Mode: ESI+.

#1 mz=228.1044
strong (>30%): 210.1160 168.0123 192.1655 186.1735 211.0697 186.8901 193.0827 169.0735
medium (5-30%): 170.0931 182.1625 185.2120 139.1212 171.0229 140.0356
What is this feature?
Ion formula probably C11H18NO2S+. A better scan would help confirm this. Some main peaks are unassigned, so the spectrum may be mixed. It comes off at 1985 s.

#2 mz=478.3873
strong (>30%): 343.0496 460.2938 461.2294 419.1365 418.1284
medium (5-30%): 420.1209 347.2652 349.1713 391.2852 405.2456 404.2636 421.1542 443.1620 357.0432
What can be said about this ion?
Ion formula probably C29H52NO4+. A better scan would help confirm this. Some main peaks are unassigned, so the spectrum may be mixed. It comes off at 1914 s.

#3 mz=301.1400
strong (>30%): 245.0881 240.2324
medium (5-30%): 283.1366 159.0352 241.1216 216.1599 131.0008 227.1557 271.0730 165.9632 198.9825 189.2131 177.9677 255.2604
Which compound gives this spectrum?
Ion formula probably C16H22NaO4+. A better scan would help confirm this. It comes off at 1949 s.

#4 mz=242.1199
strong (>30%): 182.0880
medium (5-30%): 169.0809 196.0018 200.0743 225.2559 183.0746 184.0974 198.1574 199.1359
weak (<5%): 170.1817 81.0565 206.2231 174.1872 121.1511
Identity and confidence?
Ion formula probably C12H20NO2S+. A better scan would help confirm this. Some main peaks are unassigned, so the spectrum may be mixed. It comes off at 1926 s.

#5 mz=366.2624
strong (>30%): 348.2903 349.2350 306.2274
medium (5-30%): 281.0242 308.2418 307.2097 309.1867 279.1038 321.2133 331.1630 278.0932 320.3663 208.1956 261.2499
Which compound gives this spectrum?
Ion formula probably C21H36NO4+. A better scan would help confirm this. Some main peaks are unassigned, so the spectrum may be mixed. It comes off at 1974 s.

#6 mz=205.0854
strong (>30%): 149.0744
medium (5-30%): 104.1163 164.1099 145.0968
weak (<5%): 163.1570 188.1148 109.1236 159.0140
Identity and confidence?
Ion formula probably C12H13O3+. A better scan would help confirm this. Some main peaks are unassigned, so the spectrum may be mixed. It comes off at 1991 s.

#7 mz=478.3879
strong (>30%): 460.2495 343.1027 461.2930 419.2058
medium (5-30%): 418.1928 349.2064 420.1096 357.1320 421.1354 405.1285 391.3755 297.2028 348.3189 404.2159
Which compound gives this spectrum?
Ion formula probably C29H52NO4+. A better scan would help confirm this. Some main peaks are unassigned, so the spectrum may be mixed. It comes off at 1942 s.

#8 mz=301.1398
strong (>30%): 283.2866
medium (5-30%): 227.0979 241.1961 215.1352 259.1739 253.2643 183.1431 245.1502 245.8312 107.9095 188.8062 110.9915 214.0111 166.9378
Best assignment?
Ion formula probably C16H22NaO4+. A better scan would help confirm this. It comes off at 1922 s.

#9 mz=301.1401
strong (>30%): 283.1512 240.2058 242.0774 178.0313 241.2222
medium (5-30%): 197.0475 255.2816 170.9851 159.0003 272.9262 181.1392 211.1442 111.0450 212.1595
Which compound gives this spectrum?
Ion formula probably C16H22NaO4+. A better scan would help confirm this. It comes off at 1976 s.

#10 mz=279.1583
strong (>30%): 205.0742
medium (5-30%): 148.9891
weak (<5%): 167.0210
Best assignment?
Composition C16H23O4+; not identified further. A better scan would help confirm this. Some main peaks are unassigned, so the spectrum may be mixed. It comes off at 1990 s.

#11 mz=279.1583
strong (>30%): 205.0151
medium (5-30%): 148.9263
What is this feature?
Composition C16H23O4+; not identified further. A better scan would help confirm this. Some main peaks are unassigned, so the spectrum may be mixed. It comes off at 1963 s.

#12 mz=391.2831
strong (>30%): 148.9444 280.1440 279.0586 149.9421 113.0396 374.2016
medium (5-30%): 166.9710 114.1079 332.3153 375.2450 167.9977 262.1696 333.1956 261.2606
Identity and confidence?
Ion formula probably C24H39O4+. A better scan would help confirm this. Some main peaks are unassigned, so the spectrum may be mixed. It comes off at 1945 s.

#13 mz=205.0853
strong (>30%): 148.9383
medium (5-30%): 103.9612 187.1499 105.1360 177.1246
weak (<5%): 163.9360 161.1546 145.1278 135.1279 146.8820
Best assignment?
Composition C12H13O3+; not identified further. A better scan would help confirm this. Some main peaks are unassigned, so the spectrum may be mixed. It comes off at 1910 s.

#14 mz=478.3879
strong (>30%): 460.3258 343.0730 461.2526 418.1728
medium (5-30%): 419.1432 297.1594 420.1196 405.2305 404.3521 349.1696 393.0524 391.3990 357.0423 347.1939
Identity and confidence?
Ion formula probably C29H52NO4+. Some main peaks are unassigned, so the spectrum may be mixed. It comes off at 1972 s.

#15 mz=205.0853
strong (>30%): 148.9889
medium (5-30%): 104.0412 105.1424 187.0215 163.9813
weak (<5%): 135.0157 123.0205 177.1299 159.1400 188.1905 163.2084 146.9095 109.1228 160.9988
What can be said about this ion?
Ion formula probably C12H13O3+. A better scan would help confirm this. Some main peaks are unassigned, so the spectrum may be mixed. It comes off at 1950 s.

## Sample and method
Source: Homo sapiens
MS platform: LTQ Velos ETD
Preparation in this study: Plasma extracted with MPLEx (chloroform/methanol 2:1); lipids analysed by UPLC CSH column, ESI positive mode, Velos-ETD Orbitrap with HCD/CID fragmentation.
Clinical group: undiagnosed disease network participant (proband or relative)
Material: blood plasma
Method: LC-MS/MS lipidomics, positive mode
Study: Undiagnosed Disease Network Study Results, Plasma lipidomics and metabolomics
